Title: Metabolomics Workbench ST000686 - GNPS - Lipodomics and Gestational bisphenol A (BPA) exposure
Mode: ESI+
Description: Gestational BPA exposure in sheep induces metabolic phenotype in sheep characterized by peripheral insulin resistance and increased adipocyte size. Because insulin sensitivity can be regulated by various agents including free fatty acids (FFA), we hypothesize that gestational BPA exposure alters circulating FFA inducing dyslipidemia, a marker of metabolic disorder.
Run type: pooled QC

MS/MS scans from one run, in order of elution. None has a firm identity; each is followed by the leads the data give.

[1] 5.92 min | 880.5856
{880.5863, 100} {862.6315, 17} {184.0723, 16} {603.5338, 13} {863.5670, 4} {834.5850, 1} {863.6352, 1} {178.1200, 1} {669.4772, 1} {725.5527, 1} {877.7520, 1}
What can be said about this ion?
Tentative composition C45H87NO13P+. (p = 0.86).
Peaks: 880.5863 = C45H87NO13P+ (precursor); 863.5670 = C45H84O13P+ (NH3 lost); 834.5850 = C44H85NO11P+ (CH2O2 lost); 603.5338 = C39H71O4+; 184.0723 = C5H15NO4P+

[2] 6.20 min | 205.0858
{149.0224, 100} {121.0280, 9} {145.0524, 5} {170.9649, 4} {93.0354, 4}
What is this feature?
[M+H-H2O]+ of C12H14O4; probably Monobutyl phthalate, CCCCOC(=O)c1ccccc1C(=O)O or a near isomer. Likely class: Benzene and substituted derivatives. (p = 0.81).
Peaks: 149.0224 = C8H5O3+ (C4H8 lost); 121.0280 = C7H5O2+ (C5H8O lost)
Structure candidates for C12H14O4 [M+H-H2O]+, most likely first: Monobutyl phthalate, CCCCOC(=O)c1ccccc1C(=O)O 39%; something else 61%

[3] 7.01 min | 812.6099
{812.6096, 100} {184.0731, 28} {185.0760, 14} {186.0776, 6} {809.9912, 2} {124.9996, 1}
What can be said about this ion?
Probably PC 38:4, C46H84NO8P, as [M+H]+. What was isolated is the M+2 isotope of that ion. (p = 0.81)

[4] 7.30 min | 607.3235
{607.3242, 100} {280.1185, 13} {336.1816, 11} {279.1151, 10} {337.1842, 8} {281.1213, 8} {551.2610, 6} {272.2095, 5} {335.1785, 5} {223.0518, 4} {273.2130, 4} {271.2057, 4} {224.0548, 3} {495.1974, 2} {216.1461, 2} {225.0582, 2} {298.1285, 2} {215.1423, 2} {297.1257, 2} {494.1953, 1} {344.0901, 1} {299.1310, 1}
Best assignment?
Tentative composition C33H51O6P2+. What was isolated is the M+2 isotope of that ion. (p = 0.85)

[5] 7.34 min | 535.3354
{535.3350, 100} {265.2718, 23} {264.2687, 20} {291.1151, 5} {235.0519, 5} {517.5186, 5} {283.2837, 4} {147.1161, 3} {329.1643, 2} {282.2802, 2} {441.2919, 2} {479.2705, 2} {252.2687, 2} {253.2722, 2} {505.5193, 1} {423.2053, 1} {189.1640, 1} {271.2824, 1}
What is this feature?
Tentative composition C34H48O3P+.

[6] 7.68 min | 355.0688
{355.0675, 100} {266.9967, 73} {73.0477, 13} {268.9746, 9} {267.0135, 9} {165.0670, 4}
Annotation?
Reads as siloxane background ion. (p = 0.95)

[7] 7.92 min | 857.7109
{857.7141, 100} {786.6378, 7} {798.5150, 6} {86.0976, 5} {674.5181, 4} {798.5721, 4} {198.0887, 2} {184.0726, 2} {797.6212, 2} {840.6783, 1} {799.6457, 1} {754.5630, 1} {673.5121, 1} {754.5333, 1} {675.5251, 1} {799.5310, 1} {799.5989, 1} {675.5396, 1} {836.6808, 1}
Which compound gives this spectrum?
Precursor loses NH3 to 840.6783. By mass alone: 86.0976 C5H12N+.

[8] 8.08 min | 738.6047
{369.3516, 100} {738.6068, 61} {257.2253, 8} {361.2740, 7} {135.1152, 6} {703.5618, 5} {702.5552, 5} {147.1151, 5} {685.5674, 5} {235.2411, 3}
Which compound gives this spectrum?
Tentative composition C47H80NO5+. (p = 0.83).
Peaks: 738.6068 = C47H80NO5+ (precursor); 703.5618 = C47H75O4+ (H2O + NH3 lost); 369.3516 = C27H45+; 361.2740 = C23H37O3+; 257.2253 = C19H29+; 147.1151 = C11H15+; 135.1152 = C10H15+

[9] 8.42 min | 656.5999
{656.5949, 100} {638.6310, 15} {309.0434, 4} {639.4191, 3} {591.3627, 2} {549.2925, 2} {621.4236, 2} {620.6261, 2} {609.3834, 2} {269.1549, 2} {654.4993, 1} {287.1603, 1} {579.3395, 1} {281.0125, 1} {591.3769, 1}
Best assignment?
Ion formula C41H79NNaO3+; adduct and structure open. Another ion of the same compound would help confirm this.

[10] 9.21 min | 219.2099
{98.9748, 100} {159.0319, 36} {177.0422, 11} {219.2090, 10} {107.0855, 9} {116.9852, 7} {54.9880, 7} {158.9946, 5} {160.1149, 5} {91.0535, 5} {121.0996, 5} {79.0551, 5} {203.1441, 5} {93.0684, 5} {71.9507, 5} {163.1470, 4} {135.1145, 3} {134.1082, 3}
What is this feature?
Tentative composition C16H27+. This spectrum alone may not be enough to confirm it. Much of the strong signal is not assigned to this ion.

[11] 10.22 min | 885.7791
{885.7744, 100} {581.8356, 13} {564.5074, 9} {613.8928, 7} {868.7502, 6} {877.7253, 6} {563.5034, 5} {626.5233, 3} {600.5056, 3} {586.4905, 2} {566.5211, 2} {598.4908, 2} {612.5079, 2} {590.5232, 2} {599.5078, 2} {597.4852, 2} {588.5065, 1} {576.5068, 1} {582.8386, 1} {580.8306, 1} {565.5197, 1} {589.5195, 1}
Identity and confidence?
Tentative composition C56H102NO6+. What was isolated is the M+1 isotope of that ion. (p = 0.71)

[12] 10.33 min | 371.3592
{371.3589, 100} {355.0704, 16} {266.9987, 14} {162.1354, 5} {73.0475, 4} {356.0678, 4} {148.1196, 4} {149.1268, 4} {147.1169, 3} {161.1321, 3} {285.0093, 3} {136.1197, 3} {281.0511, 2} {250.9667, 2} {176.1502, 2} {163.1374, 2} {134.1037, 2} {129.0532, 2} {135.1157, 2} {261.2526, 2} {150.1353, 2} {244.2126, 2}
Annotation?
By mass alone: 161.1321 C12H17+, 149.1268 C6H17N2O2+, 147.1169 C11H15+.

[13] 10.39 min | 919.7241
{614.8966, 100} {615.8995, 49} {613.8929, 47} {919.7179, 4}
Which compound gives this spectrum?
Tentative composition C57H100KO6+. Another ion of the same compound would help confirm this. Much of the strong signal is not assigned to this ion.

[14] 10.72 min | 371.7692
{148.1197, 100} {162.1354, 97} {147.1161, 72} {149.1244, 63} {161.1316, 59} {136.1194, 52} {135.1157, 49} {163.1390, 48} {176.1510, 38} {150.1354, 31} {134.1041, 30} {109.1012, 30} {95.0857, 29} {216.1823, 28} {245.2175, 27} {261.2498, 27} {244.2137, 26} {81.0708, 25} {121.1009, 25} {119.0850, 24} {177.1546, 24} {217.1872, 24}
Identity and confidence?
By mass alone: 121.1009 C9H13+, 109.1012 C8H13+, 95.0857 C7H11+, 81.0708 C6H9+.

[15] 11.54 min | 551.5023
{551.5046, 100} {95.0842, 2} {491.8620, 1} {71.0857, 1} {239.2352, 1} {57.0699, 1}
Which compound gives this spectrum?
Tentative composition C35H67O4+. (p = 0.80).
Peaks: 551.5046 = C35H67O4+ (precursor); 239.2352 = C16H31O+; 95.0842 = C7H11+; 71.0857 = C5H11+; 57.0699 = C4H9+
